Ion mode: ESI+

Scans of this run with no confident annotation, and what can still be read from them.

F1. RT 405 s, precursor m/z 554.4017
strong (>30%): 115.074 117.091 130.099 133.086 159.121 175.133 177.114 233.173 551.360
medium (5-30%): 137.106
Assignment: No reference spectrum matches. Formula: undetermined. By mass alone: 133.086 C6H13O3+, 117.091 C6H13O2+.

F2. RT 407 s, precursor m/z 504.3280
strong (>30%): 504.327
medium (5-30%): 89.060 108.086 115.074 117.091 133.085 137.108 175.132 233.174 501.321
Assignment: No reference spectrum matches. Formula: undetermined. By mass alone: 117.091 C6H13O2+, 89.060 C4H9O2+.

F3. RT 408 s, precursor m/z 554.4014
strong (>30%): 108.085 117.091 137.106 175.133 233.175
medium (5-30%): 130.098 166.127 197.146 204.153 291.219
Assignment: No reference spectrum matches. Formula: undetermined. By mass alone: 117.091 C6H13O2+.
